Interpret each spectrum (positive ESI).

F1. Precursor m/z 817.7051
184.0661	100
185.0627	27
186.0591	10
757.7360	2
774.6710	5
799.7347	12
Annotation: Ion formula probably C47H96N2O6P+. The selected precursor is its M+2 isotope peak. Observed at 23.6 min.

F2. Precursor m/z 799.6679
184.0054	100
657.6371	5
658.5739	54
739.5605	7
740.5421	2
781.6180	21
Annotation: Composition C46H92N2O6P+; not identified further. A better scan would help confirm this. Much of the strong signal is not assigned to this ion. Observed at 22.8 min.

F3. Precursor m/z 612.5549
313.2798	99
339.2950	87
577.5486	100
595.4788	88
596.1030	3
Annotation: Ion formula probably C37H74NO5+. Much of the strong signal is not assigned to this ion. Observed at 23.2 min.

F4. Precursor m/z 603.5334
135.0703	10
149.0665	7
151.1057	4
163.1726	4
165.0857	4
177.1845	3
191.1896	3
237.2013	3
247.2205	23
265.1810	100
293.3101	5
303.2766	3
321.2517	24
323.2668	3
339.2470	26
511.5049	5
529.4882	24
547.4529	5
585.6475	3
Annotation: Composition C39H71O4+; not identified further. A better scan would help confirm this. Observed at 23.2 min.

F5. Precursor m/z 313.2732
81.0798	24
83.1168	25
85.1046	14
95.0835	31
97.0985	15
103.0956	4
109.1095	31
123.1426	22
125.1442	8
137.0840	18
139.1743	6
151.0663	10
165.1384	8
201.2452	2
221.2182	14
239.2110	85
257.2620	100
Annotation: Composition C19H37O3+; not identified further. A better scan would help confirm this. Much of the strong signal is not assigned to this ion. Observed at 23.2 min.

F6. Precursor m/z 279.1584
128.9536	2
149.0233	100	C8H5O3+
262.1800	5
Annotation: C16H23O4+; most likely C16H22O4 as [M+H]+. No structure assigned. Estimated probability 0.98. Observed at 23.9 min.
Structure candidates for C16H22O4 [M+H]+, most likely first: Dibutyl phthalate, CCCCOC(=O)c1ccccc1C(=O)OCCCC, p=30% | Diisobutyl phthalate, CC(C)COC(=O)c1ccccc1C(=O)OCC(C)C, p=11% | MEHP, CCCCC(CC)COC(=O)c1ccccc1C(=O)O, p=7% | Octyl hydrogen phthalate, CCCCCCCCOC(=O)c1ccccc1C(=O)O, p=5% | other, p=47%

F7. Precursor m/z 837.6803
146.9820	12	C2H5NaO4P+
614.6241	2
632.6349	2
654.6166	100
655.6211	8
778.6083	47	C44H86NNaO6P+
779.6145	4
837.6826	4	C47H95N2NaO6P+ precursor
Annotation: Probably SM 42:1;O2, C47H95N2O6P, as [M+Na]+. Estimated probability 0.82. Observed at 24.1 min.

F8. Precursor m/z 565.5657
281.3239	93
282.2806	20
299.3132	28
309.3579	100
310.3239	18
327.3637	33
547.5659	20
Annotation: Composition C36H73N2O2+; not identified further. A better scan would help confirm this. Much of the strong signal is not assigned to this ion. Observed at 22.8 min.

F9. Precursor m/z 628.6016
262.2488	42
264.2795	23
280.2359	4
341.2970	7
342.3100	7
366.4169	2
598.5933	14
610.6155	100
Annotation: Composition C42H78NO2+; not identified further. A better scan would help confirm this. Much of the strong signal is not assigned to this ion. Observed at 23.6 min.

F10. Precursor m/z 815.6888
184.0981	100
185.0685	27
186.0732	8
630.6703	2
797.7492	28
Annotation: Ion formula probably C47H94N2O6P+. The selected precursor is its M+2 isotope peak. Observed at 23.2 min.

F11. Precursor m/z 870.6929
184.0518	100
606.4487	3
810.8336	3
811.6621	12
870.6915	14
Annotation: Tentatively the lipid PC 42:2 (C50H97NO8P, [M]+). Estimated probability 0.61. Observed at 24.0 min.

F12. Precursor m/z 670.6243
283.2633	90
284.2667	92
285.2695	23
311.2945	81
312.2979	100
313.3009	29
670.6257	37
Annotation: Ion formula probably C41H82NO5+. The selected precursor is its M+2 isotope peak. Observed at 23.0 min.

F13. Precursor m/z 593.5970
309.3264	28	C20H41N2+
310.3105	100	C20H40NO+
327.3369	48	C20H43N2O+
593.5980	2	C38H77N2O2+ precursor
Annotation: Likely CCCCCCCCCCCCCCCCCC(=O)NCCNC(=O)CCCCCCCCCCCCCCCCC or a close isomer (C38H76N2O2, [M+H]+). Estimated probability 0.75. Observed at 23.9 min.
Structure candidates for C38H76N2O2 [M+H]+, most likely first: CCCCCCCCCCCCCCCCCC(=O)NCCNC(=O)CCCCCCCCCCCCCCCCC, p=75% | other, p=25%

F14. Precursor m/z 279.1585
149.0233	100	C8H5O3+
262.1797	5
Annotation: C16H23O4+; most likely C16H22O4 as [M+H]+. No structure assigned. Estimated probability 0.98. Observed at 22.8 min.
Structure candidates for C16H22O4 [M+H]+, most likely first: Dibutyl phthalate, CCCCOC(=O)c1ccccc1C(=O)OCCCC, p=30% | Diisobutyl phthalate, CC(C)COC(=O)c1ccccc1C(=O)OCC(C)C, p=11% | MEHP, CCCCC(CC)COC(=O)c1ccccc1C(=O)O, p=7% | Octyl hydrogen phthalate, CCCCCCCCOC(=O)c1ccccc1C(=O)O, p=5% | other, p=47%

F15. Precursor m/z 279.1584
149.0233	100	C8H5O3+
262.1807	5
Annotation: C16H23O4+; most likely C16H22O4 as [M+H]+. No structure assigned. Class: Benzene and substituted derivatives. Estimated probability 0.98. Observed at 24.1 min.
Structure candidates for C16H22O4 [M+H]+, most likely first: Dibutyl phthalate, CCCCOC(=O)c1ccccc1C(=O)OCCCC, p=30% | Diisobutyl phthalate, CC(C)COC(=O)c1ccccc1C(=O)OCC(C)C, p=11% | MEHP, CCCCC(CC)COC(=O)c1ccccc1C(=O)O, p=7% | Octyl hydrogen phthalate, CCCCCCCCOC(=O)c1ccccc1C(=O)O, p=5% | other, p=47%

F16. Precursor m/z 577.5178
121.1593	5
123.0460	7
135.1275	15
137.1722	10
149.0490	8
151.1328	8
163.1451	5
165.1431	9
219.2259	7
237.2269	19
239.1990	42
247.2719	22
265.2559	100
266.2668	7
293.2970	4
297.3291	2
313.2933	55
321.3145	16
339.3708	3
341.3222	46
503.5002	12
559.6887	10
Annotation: Ion formula probably C37H69O4+. Observed at 23.3 min.

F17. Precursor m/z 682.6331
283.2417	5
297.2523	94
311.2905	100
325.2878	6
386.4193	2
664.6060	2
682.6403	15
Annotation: Ion formula probably C42H84NO5+. Much of the strong signal is not assigned to this ion. Observed at 23.8 min.

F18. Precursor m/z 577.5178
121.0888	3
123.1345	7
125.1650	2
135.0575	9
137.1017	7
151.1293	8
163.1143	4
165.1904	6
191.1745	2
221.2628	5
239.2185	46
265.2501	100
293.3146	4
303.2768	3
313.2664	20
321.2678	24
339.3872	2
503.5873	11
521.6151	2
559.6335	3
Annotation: Ion formula probably C37H69O4+. A better scan would help confirm this. Observed at 23.1 min.

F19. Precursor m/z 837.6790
146.9819	22	C2H5NaO4P+
632.6343	6	C42H82NO2+
653.5957	3
654.6158	100
778.6076	63	C44H86NNaO6P+
837.6810	7	C47H95N2NaO6P+ precursor
Annotation: Probably SM 42:1;O2, C47H95N2O6P, as [M+Na]+. Estimated probability 0.83. Observed at 23.6 min.

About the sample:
Source: Homo sapiens
Acquired on: LTQ Orbitrap Velos
Study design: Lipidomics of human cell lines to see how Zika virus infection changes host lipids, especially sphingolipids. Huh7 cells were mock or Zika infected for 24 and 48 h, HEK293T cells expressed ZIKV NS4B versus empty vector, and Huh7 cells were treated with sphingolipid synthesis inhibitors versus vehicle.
Sample metadata: treatment: mock infection; material: cultured cells (lipid extract); strain: Huh7 cell line; time: 24 h post infection; method: positive ion mode lipidomics, LC-MS/MS
Title: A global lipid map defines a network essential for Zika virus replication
Tags: lipidomics, Zika virus
